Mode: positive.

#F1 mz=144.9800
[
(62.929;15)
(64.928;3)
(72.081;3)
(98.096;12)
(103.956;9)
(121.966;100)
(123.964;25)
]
Likely inorganic or metal-containing ion. RT = 7.6 min

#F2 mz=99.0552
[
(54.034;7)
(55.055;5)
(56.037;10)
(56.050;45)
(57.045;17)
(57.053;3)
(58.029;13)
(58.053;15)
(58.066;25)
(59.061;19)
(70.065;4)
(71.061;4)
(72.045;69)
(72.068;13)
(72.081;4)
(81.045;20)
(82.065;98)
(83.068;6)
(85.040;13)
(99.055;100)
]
Likely formula C4H6N2O ([M+H]+, ion C4H7N2O+). RT = 7.6 min.
Peak formulas, by exact mass: 99.055 C4H7N2O+ (precursor); 85.040 C3H5N2O+ loss of CH2; 81.045 C4H5N2+ loss of H2O; 72.045 C3H6NO+ loss of HCN; 71.061 C3H7N2+ loss of CO; 58.029 C2H4NO+ loss of C2H3N; 57.045 C2H5N2+ loss of C2H2O; 56.050 C3H6N+ loss of HNCO; 54.034 C3H4N+ loss of CH3NO

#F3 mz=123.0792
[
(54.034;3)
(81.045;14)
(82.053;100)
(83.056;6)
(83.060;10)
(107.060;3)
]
Small ions: 83.060 C4H7N2+, 81.045 C4H5N2+. No confident formula. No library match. RT = 7.6 min

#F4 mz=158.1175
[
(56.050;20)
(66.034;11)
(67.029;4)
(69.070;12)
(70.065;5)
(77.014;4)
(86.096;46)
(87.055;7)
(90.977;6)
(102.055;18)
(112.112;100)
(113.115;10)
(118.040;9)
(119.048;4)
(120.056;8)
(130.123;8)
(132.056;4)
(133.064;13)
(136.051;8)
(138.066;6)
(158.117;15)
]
Likely formula C8H15NO2 ([M+H]+, ion C8H16NO2+). RT = 7.6 min.
Peak formulas, by exact mass: 158.117 C8H16NO2+ (precursor); 130.123 C7H16NO+ loss of CO; 112.112 C7H14N+ loss of CH2O2; 102.055 C4H8NO2+ loss of C4H8; 86.096 C5H12N+ loss of C3H4O2; 70.065 C4H8N+ loss of C4H8O2; 69.070 C5H9+ loss of C3H7NO2; 66.034 C4H4N+ loss of C4H12O2; 56.050 C3H6N+
Structure candidates for C8H15NO2 [M+H]+, most likely first: 2-methyl-4-(2-methylpropyl)-1,3-oxazolidin-5-one, CC(C)CC1NC(C)OC1=O (19%); something else (81%)

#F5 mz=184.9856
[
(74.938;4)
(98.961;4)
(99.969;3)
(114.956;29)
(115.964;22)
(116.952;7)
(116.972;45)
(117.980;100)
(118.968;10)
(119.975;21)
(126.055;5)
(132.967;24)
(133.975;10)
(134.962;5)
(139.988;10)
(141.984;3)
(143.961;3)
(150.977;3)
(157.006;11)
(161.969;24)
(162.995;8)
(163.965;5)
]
Likely inorganic or metal-containing ion. RT = 7.6 min

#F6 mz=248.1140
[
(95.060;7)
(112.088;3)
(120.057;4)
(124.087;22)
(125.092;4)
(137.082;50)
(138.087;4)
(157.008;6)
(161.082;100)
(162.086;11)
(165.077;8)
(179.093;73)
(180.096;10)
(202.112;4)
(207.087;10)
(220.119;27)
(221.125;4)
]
Tentative composition C11H14N5O2+. RT = 7.7 min.
Peak formulas, by exact mass: 220.119 C10H14N5O+ loss of CO; 207.087 C9H11N4O2+ loss of C2H3N; 179.093 C8H11N4O+ loss of C3H3NO; 165.077 C7H9N4O+ loss of C4H5NO; 161.082 C8H9N4+ loss of C3H5NO2; 137.082 C6H9N4+; 124.087 C6H10N3+; 95.060 C5H7N2+

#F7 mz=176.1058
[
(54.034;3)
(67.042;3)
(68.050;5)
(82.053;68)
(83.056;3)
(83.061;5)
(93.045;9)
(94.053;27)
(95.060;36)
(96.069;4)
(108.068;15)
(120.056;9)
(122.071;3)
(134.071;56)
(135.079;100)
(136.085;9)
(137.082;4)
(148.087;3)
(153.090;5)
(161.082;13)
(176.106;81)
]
Small ions: 68.050 C4H6N+. No confident formula. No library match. RT = 7.7 min

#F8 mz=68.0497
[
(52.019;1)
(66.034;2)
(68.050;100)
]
Likely formula C4H5N ([M+H]+, ion C4H6N+). RT = 7.7 min

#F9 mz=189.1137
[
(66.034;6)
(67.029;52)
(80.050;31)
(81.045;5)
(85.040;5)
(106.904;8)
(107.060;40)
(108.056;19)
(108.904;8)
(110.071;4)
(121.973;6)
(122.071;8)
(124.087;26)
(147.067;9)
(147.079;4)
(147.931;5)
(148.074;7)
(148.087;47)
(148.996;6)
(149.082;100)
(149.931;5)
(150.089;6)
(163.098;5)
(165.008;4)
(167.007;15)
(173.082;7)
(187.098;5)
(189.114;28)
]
Tentative composition C10H13N4+. RT = 7.7 min.
Peak formulas, by exact mass: 189.114 C10H13N4+ (precursor); 173.082 C9H9N4+ loss of CH4; 163.098 C8H11N4+ loss of C2H2; 149.082 C7H9N4+ loss of C3H4; 148.087 C8H10N3+ loss of C2H3N; 147.067 C7H7N4+ loss of C3H6; 124.087 C6H10N3+ loss of C4H3N; 122.071 C6H8N3+ loss of C4H5N; 108.056 C5H6N3+ loss of C5H7N; 107.060 C6H7N2+ loss of C4H6N2; 81.045 C4H5N2+; 80.050 C5H6N+; 67.029 C3H3N2+; 66.034 C4H4N+

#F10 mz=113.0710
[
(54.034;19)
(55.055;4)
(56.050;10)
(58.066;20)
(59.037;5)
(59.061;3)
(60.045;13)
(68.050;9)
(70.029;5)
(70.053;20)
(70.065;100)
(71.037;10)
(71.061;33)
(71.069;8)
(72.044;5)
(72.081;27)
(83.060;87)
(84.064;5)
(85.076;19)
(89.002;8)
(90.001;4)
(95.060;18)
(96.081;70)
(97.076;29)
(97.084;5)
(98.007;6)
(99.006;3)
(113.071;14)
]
Likely formula C5H8N2O ([M+H]+, ion C5H9N2O+). RT = 7.7 min.
Peak formulas, by exact mass: 113.071 C5H9N2O+ (precursor); 95.060 C5H7N2+ loss of H2O; 85.076 C4H9N2+ loss of CO; 83.060 C4H7N2+ loss of CH2O; 72.044 C3H6NO+ loss of C2H3N; 71.061 C3H7N2+ loss of C2H2O; 70.065 C4H8N+ loss of HNCO; 70.029 C3H4NO+ loss of C2H5N; 68.050 C4H6N+ loss of CH3NO; 60.045 C2H6NO+ loss of C3H3N; 58.066 C3H8N+ loss of C2HNO; 56.050 C3H6N+ loss of C2H3NO; 55.055 C4H7+ loss of CH2N2O; 54.034 C3H4N+ loss of C2H5NO

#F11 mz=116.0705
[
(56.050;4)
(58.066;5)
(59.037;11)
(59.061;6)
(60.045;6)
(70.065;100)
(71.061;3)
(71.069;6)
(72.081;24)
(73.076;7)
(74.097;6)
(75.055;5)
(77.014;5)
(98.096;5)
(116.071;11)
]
[M+H]+ of C5H9NO2, probably Proline, O=C(O)C1CCCN1. Likely class: Carboxylic acids and derivatives. RT = 7.7 min.
Peak formulas, by exact mass: 116.071 C5H10NO2+ (precursor); 72.081 C4H10N+ loss of CO2; 70.065 C4H8N+ pyrrolinium (proline/pyrrolidine immonium); 60.045 C2H6NO+ loss of C3H4O; 58.066 C3H8N+ loss of C2H2O2; 56.050 C3H6N+ loss of C2H4O2
Structure candidates for C5H9NO2 [M+H]+, most likely first: Proline, O=C(O)C1CCCN1 (71%); 2-(prop-1-enylamino)acetic acid, CC=CNCC(=O)O (5%); something else (24%)

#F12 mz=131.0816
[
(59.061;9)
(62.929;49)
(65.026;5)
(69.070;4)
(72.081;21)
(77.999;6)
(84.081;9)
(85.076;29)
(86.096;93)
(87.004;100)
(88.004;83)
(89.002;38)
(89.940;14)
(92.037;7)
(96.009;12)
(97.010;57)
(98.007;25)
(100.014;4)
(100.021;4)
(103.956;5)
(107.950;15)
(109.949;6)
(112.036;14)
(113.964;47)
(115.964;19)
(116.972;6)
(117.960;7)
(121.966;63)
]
Tentative composition C5H11N2O2+. This scan alone may not settle the call. Some main peaks are unassigned, so the spectrum may be mixed. RT = 7.7 min

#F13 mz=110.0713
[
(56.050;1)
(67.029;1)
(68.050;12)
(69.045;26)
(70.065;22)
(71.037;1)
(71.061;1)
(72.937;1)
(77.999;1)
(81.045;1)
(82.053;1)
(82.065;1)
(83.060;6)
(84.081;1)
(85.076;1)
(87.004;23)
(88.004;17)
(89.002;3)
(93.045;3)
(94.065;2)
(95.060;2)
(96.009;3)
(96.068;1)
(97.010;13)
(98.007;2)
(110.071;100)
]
Composition C5H8N3+; not identified further. This scan alone may not settle the call. RT = 7.7 min.
Peak formulas, by exact mass: 110.071 C5H8N3+ (precursor); 93.045 C5H5N2+ loss of NH3; 83.060 C4H7N2+ loss of HCN; 81.045 C4H5N2+ loss of CH3N; 71.061 C3H7N2+ loss of C2HN; 70.065 C4H8N+ loss of CN2; 69.045 C3H5N2+ loss of C2H3N; 68.050 C4H6N+ loss of CH2N2; 56.050 C3H6N+ loss of C2H2N2

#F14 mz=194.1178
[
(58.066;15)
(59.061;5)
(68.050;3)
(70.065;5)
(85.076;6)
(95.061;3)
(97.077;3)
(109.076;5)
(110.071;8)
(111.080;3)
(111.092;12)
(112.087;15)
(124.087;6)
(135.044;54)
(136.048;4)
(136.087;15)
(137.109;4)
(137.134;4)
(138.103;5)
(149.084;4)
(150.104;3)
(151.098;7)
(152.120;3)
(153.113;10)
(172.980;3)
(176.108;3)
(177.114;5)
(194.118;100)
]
Likely formula C11H15NO2 ([M+H]+, ion C11H16NO2+). RT = 7.7 min.
Peak formulas, by exact mass: 194.118 C11H16NO2+ (precursor); 176.108 C11H14NO+ loss of H2O; 135.044 C8H7O2+ loss of C3H9N; 111.080 C7H11O+ loss of C4H5NO; 70.065 C4H8N+; 68.050 C4H6N+; 58.066 C3H8N+

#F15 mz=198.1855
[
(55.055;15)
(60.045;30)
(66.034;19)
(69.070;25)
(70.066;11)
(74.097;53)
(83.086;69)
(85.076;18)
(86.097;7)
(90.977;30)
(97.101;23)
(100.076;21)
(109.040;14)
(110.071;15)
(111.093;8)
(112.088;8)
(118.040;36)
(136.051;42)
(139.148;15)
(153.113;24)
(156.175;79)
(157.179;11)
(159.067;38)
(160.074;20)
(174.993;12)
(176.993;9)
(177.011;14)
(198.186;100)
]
Likely formula C12H23NO ([M+H]+, ion C12H24NO+). RT = 7.7 min.
Peak formulas, by exact mass: 198.186 C12H24NO+ (precursor); 156.175 C10H22N+ loss of C2H2O; 139.148 C10H19+ loss of C2H5NO; 100.076 C5H10NO+ loss of C7H14; 97.101 C7H13+; 86.097 C5H12N+; 83.086 C6H11+; 74.097 C4H12N+; 70.066 C4H8N+; 69.070 C5H9+; 66.034 C4H4N+; 60.045 C2H6NO+; 55.055 C4H7+
Structure candidates for C12H23NO [M+H]+, most likely first: N-dec-9-enylacetamide, C=CCCCCCCCCNC(C)=O (11%); something else (89%)

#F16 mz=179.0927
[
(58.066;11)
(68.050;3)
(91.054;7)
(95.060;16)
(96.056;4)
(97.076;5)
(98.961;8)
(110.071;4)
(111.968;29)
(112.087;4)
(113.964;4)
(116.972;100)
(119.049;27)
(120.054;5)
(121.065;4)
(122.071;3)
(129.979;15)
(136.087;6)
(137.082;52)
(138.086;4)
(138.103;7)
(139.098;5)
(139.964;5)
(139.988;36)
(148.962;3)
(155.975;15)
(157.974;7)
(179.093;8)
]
Composition C8H11N4O+; not identified further. This scan alone may not settle the call. Some main peaks are unassigned, so the spectrum may be mixed. RT = 7.8 min

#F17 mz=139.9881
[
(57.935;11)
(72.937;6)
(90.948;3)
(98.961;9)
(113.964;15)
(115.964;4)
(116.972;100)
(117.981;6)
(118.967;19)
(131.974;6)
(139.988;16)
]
Likely inorganic or metal-containing ion. RT = 7.8 min

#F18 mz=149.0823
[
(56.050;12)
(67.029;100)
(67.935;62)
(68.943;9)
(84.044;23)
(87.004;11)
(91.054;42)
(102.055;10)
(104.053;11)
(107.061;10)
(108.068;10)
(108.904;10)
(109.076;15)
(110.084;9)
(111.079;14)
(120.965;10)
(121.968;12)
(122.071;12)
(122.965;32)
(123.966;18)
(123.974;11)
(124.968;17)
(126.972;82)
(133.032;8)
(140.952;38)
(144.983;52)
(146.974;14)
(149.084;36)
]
Likely formula C7H8N4 ([M+H]+, ion C7H9N4+). Some main peaks are unassigned, so the spectrum may be mixed. RT = 7.8 min

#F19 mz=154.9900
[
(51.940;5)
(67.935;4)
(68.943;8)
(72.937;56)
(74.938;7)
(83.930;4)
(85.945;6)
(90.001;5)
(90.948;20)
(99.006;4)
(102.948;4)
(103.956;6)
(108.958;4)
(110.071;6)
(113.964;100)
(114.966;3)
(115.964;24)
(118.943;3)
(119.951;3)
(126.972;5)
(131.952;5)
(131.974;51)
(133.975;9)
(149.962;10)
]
Likely inorganic or metal-containing ion. RT = 7.8 min

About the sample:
Source: Mus musculus
Acquired on: Q Exactive
Sample: health: healthy; treatment: air (control); medium: high-fat diet; method: RPLC positive mode Q Exactive; time: age 11 weeks; material: feces; genotype: Ldlr knockout
Dataset: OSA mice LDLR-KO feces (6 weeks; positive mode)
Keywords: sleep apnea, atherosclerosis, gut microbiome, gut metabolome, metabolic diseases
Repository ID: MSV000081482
